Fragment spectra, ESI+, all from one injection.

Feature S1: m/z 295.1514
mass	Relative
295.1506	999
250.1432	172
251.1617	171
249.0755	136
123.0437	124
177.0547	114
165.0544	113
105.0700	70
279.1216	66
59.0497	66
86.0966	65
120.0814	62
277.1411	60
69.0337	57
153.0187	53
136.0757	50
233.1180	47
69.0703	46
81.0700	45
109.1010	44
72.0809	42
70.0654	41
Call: Precursor loses H2O to 277.1411, CO2 to 251.1617. Fragments with one fitting formula: 120.0814 C8H10N+, 109.1010 C8H13+, 105.0700 C8H9+, 86.0966 C5H12N+, 81.0700 C6H9+, 72.0809 C4H10N+, 70.0654 C4H8N+, 69.0703 C5H9+, 59.0497 C3H7O+. Observed at 2.6 min.

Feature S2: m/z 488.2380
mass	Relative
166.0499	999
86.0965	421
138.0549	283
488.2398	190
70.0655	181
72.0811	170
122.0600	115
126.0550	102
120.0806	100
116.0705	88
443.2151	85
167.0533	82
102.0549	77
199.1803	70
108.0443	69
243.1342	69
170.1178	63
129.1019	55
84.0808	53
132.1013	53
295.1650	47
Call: Best ion formula, uncertain: C25H34N3O7+. This ion alone may not settle the call. Confidence 0.65. Observed at 2.6 min.
Peak assignments: 70.0655 = C4H8N+; 72.0811 = C4H10N+; 84.0808 = C5H10N+; 86.0965 = C5H12N+; 102.0549 = C4H8NO2+; 108.0443 = C6H6NO+; 116.0705 = C5H10NO2+; 120.0806 = C8H10N+; 122.0600 = C7H8NO+; 126.0550 = C6H8NO2+; 129.1019 = C6H13N2O+; 132.1013 = C6H14NO2+; 138.0549 = C7H8NO2+; 166.0499 = C8H8NO3+; 170.1178 = C9H16NO2+; 199.1803 = C11H23N2O+; 243.1342 = C11H19N2O4+; 295.1650 = C15H23N2O4+ (loss of C10H11NO3); 443.2151 = C24H31N2O6+ (loss of CH3NO); 488.2398 = C25H34N3O7+ precursor

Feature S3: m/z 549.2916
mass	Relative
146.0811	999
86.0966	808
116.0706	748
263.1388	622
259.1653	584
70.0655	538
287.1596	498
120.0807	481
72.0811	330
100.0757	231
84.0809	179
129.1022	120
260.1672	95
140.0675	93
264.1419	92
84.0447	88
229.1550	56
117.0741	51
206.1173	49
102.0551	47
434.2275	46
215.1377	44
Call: C27H41N4O8+; most likely C27H40N4O8 as [M+H]+. No structure assigned. Confidence 0.72. Observed at 2.6 min.
Peak assignments: 70.0655 = C4H8N+; 72.0811 = C4H10N+; 84.0447 = C4H6NO+; 84.0809 = C5H10N+; 86.0966 = C5H12N+; 100.0757 = C5H10NO+; 102.0551 = C4H8NO2+; 116.0706 = C5H10NO2+; 120.0807 = C8H10N+; 129.1022 = C6H13N2O+; 146.0811 = C6H12NO3+; 206.1173 = C12H16NO2+; 215.1377 = C10H19N2O3+; 229.1550 = C11H21N2O3+; 259.1653 = C12H23N2O4+; 263.1388 = C14H19N2O3+; 287.1596 = C13H23N2O5+; 434.2275 = C22H32N3O6+ (loss of C5H9NO2)

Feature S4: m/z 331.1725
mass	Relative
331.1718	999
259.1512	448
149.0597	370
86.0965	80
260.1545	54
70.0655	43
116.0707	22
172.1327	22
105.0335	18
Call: Fragments with one fitting formula: 116.0707 C5H10NO2+, 86.0965 C5H12N+, 70.0655 C4H8N+. Observed at 2.6 min.

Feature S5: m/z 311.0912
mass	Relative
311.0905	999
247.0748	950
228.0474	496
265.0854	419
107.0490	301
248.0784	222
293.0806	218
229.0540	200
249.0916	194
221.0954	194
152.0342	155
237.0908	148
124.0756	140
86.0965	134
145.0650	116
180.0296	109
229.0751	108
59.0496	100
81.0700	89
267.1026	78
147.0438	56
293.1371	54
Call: Precursor loses H2O to 293.0806, CH2O2 to 265.0854, CH2O2 + H2O to 247.0748, C2H2O3 to 237.0908. Fragments with one fitting formula: 86.0965 C5H12N+, 81.0700 C6H9+, 59.0496 C3H7O+. Observed at 2.6 min.

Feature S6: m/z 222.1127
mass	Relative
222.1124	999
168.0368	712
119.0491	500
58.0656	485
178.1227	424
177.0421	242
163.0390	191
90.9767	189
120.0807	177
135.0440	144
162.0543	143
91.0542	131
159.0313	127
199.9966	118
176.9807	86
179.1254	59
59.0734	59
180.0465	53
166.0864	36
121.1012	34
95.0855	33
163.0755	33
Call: Best ion formula, uncertain: C12H16NO3+. Confidence 0.57. Observed at 2.7 min.
Peak assignments: 58.0656 = C3H8N+ (loss of C9H8O3); 91.0542 = C7H7+ (loss of C5H9NO3); 95.0855 = C7H11+ (loss of C5H5NO3); 119.0491 = C8H7O+ (loss of C4H9NO2); 120.0807 = C8H10N+ (loss of C4H6O3); 121.1012 = C9H13+ (loss of C3H3NO3); 135.0440 = C8H7O2+ (loss of C4H9NO); 162.0543 = C9H8NO2+ (loss of C3H8O); 163.0390 = C9H7O3+ (loss of C3H9N); 163.0755 = C10H11O2+ (loss of C2H5NO); 166.0864 = C9H12NO2+ (loss of C3H4O); 178.1227 = C11H16NO+ (loss of CO2); 222.1124 = C12H16NO3+ precursor

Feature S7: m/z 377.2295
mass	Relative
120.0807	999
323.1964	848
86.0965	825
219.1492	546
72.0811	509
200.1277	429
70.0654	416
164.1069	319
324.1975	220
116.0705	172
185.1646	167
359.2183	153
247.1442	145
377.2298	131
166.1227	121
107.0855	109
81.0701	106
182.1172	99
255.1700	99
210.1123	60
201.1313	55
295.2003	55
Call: C17H33N2O7+; most likely C17H32N2O7 as [M+H]+. No structure assigned. A better scan would help confirm this. Confidence 0.82. Observed at 2.7 min.
Peak assignments: 70.0654 = C4H8N+; 72.0811 = C4H10N+; 81.0701 = C6H9+; 86.0965 = C5H12N+; 107.0855 = C8H11+; 116.0705 = C5H10NO2+; 120.0807 = C8H10N+; 164.1069 = C10H14NO+; 166.1227 = C10H16NO+; 182.1172 = C10H16NO2+ (loss of C7H17NO5); 185.1646 = C10H21N2O+ (loss of C7H12O6); 200.1277 = C10H18NO3+ (loss of C7H15NO4); 247.1442 = C14H19N2O2+ (loss of C3H14O5); 255.1700 = C13H23N2O3+ (loss of C4H10O4); 295.2003 = C16H27N2O3+ (loss of CH6O4); 323.1964 = C17H27N2O4+ (loss of 3 H2O); 359.2183 = C17H31N2O6+ (loss of H2O); 377.2298 = C17H33N2O7+ precursor

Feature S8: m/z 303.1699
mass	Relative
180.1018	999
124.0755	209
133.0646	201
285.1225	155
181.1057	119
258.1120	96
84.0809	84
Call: Best ion formula, uncertain: C17H23N2O3+. Confidence 0.53. Observed at 2.7 min.
Peak assignments: 84.0809 = C5H10N+; 124.0755 = C7H10NO+ (loss of C10H13NO2); 133.0646 = C9H9O+ (loss of C8H14N2O2); 180.1018 = C10H14NO2+ (loss of C7H9NO); 258.1120 = C15H16NO3+ (loss of C2H7N)

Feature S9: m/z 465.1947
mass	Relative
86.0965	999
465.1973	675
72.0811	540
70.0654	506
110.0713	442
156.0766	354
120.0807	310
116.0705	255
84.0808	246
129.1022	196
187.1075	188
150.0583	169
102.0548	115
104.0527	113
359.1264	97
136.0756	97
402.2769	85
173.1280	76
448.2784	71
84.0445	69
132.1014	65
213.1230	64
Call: Best ion formula, uncertain: C24H30N2NaO6+. This ion alone may not settle the call. Confidence 0.80. Observed at 2.7 min.
Peak assignments: 70.0654 = C4H8N+; 72.0811 = C4H10N+; 84.0445 = C4H6NO+; 84.0808 = C5H10N+; 86.0965 = C5H12N+; 102.0548 = C4H8NO2+; 116.0705 = C5H10NO2+; 120.0807 = C8H10N+; 129.1022 = C6H13N2O+; 132.1014 = C6H14NO2+; 136.0756 = C8H10NO+; 173.1280 = C8H17N2O2+; 187.1075 = C8H15N2O3+; 213.1230 = C10H17N2O3+; 465.1973 = C24H30N2NaO6+ precursor

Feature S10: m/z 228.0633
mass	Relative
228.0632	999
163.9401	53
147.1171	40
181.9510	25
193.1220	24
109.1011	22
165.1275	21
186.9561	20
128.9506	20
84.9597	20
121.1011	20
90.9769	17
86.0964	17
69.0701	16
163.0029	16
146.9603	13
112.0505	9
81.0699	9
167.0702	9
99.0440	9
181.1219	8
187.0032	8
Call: Probably not a sample metabolite as such: iron adduct ion, FeC4H18N3O4+. A better scan would help confirm this. Confidence 0.75. Observed at 2.7 min.

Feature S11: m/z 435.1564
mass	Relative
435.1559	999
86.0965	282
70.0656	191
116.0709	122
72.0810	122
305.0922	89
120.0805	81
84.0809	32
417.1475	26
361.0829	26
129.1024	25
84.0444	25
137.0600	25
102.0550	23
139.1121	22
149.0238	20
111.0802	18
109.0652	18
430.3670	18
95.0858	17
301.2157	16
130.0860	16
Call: C19H28N2NaO6S+; most likely C19H28N2O6S as [M+Na]+. No structure assigned. This ion alone may not settle the call. Confidence 0.75. Observed at 2.7 min.
Peak assignments: 70.0656 = C4H8N+; 72.0810 = C4H10N+; 84.0444 = C4H6NO+; 84.0809 = C5H10N+; 86.0965 = C5H12N+; 95.0858 = C7H11+; 102.0550 = C4H8NO2+; 109.0652 = C7H9O+; 111.0802 = C7H11O+; 116.0709 = C5H10NO2+; 120.0805 = C8H10N+; 129.1024 = C6H13N2O+; 130.0860 = C6H12NO2+; 137.0600 = C8H9O2+; 139.1121 = C9H15O+; 149.0238 = C8H5O3+; 305.0922 = C13H18N2NaO3S+ (loss of C6H10O3); 361.0829 = C15H18N2NaO5S+ (loss of C4H10O); 417.1475 = C19H26N2NaO5S+ (loss of H2O); 435.1559 = C19H28N2NaO6S+ precursor

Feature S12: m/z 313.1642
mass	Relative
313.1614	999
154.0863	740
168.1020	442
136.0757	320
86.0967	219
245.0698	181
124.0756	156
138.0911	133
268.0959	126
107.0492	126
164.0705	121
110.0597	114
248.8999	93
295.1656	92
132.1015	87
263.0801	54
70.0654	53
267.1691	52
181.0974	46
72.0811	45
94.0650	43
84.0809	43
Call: Fragments with one fitting formula: 94.0650 C6H8N+, 86.0967 C5H12N+, 84.0809 C5H10N+, 72.0811 C4H10N+, 70.0654 C4H8N+. Observed at 2.7 min.

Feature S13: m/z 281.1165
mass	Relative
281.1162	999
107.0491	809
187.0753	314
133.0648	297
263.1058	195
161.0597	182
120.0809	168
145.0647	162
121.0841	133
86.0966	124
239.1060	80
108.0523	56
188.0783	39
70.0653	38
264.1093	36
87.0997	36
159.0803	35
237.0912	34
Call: Precursor loses H2O to 263.1058. Fragments with one fitting formula: 120.0809 C8H10N+, 86.0966 C5H12N+. Observed at 2.7 min.

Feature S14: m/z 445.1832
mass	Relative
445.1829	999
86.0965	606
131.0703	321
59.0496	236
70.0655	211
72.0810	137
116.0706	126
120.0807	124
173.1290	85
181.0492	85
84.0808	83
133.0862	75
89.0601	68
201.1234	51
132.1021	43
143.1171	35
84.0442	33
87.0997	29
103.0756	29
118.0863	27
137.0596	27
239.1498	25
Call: Formula candidates: C19H29N2O10+ 0.11. Fragments with one fitting formula: 120.0807 C8H10N+, 116.0706 C5H10NO2+, 89.0601 C4H9O2+, 86.0965 C5H12N+, 84.0808 C5H10N+, 84.0442 C4H6NO+, 72.0810 C4H10N+, 70.0655 C4H8N+, 59.0496 C3H7O+. Observed at 2.7 min.

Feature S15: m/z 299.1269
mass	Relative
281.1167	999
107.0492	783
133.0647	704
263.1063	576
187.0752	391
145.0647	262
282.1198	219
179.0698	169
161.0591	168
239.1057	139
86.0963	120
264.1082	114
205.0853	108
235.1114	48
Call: Formula candidates: C13H20ClN4O2+ 0.08. Precursor loses H2O to 281.1167, 2 H2O to 263.1063, C2H4O2 to 239.1057. Fragments with one fitting formula: 86.0963 C5H12N+. Observed at 2.7 min.

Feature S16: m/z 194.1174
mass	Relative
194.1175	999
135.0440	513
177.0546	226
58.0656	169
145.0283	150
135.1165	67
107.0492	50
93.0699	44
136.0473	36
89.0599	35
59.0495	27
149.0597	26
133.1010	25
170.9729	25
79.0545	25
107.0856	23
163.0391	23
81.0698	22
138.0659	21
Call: Best ion formula, uncertain: C11H16NO2+. Confidence 0.79. Observed at 2.7 min.
Peak assignments: 58.0656 = C3H8N+ (loss of C8H8O2); 59.0495 = C3H7O+ (loss of C8H9NO); 79.0545 = C6H7+ (loss of C5H9NO2); 81.0698 = C6H9+ (loss of C5H7NO2); 93.0699 = C7H9+ (loss of C4H7NO2); 107.0492 = C7H7O+ (loss of C4H9NO); 107.0856 = C8H11+ (loss of C3H5NO2); 133.1010 = C10H13+ (loss of CH3NO2); 135.0440 = C8H7O2+ (loss of C3H9N); 135.1165 = C10H15+ (loss of CHNO2); 149.0597 = C9H9O2+ (loss of C2H7N); 194.1175 = C11H16NO2+ precursor
Structure candidates for C11H16NO2 [M]+, most likely first: (4-carboxyphenyl)methyl-trimethylazanium, C[N+](C)(C)Cc1ccc(C(=O)O)cc1 (16%); not listed (84%)

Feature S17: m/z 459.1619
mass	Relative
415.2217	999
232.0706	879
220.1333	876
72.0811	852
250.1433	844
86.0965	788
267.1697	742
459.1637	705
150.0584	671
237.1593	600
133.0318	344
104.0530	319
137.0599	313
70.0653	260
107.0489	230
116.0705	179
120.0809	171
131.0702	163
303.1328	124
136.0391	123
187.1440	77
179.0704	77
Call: Fragments with one fitting formula: 120.0809 C8H10N+, 116.0705 C5H10NO2+, 86.0965 C5H12N+, 72.0811 C4H10N+, 70.0653 C4H8N+. Observed at 2.7 min.

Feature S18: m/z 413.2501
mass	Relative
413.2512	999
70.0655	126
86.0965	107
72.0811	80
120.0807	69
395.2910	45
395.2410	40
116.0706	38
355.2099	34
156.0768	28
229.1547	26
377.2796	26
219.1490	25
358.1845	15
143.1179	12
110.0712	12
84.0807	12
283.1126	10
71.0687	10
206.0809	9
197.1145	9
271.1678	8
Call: Precursor loses H2O to 395.2410. Fragments with one fitting formula: 120.0807 C8H10N+, 116.0706 C5H10NO2+, 86.0965 C5H12N+, 84.0807 C5H10N+, 72.0811 C4H10N+, 70.0655 C4H8N+. Observed at 2.7 min.

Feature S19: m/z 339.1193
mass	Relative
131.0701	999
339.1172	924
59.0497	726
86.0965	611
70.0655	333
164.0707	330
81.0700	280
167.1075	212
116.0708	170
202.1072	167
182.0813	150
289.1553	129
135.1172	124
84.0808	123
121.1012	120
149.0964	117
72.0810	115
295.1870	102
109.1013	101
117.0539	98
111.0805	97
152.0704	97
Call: Formula candidates: C15H19N2O7+ 0.10. Fragments with one fitting formula: 135.1172 C10H15+, 121.1012 C9H13+, 117.0539 C5H9O3+, 116.0708 C5H10NO2+, 109.1013 C8H13+, 86.0965 C5H12N+, 84.0808 C5H10N+, 81.0700 C6H9+, 72.0810 C4H10N+, 70.0655 C4H8N+, 59.0497 C3H7O+. Observed at 2.7 min.

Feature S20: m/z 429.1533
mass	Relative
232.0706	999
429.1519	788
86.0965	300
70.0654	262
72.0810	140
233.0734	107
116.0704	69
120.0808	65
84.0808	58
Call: Fragments with one fitting formula: 120.0808 C8H10N+, 116.0704 C5H10NO2+, 86.0965 C5H12N+, 84.0808 C5H10N+, 72.0810 C4H10N+, 70.0654 C4H8N+. Observed at 2.7 min.

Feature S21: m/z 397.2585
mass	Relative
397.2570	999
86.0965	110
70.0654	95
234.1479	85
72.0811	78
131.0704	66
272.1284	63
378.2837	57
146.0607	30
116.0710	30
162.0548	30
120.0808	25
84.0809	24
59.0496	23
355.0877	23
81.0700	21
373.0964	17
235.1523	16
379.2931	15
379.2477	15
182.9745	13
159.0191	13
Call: Formula candidates: C23H33N4O2+ 0.18. Precursor loses H2O to 379.2477. Fragments with one fitting formula: 120.0808 C8H10N+, 116.0710 C5H10NO2+, 86.0965 C5H12N+, 84.0809 C5H10N+, 81.0700 C6H9+, 72.0811 C4H10N+, 70.0654 C4H8N+, 59.0496 C3H7O+. Observed at 2.7 min.

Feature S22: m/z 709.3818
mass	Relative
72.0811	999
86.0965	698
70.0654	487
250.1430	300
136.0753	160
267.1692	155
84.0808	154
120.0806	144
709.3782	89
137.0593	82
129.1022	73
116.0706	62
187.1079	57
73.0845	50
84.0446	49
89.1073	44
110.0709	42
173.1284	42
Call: Fragments with one fitting formula: 120.0806 C8H10N+, 116.0706 C5H10NO2+, 86.0965 C5H12N+, 84.0808 C5H10N+, 72.0811 C4H10N+, 70.0654 C4H8N+. Observed at 2.7 min.

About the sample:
Organism or sample type: Mus musculus
Mass spectrometer: Q Exactive
Material: feces
Method: C18 UHPLC, Q Exactive, positive mode
Strain: C57BL/6N
Data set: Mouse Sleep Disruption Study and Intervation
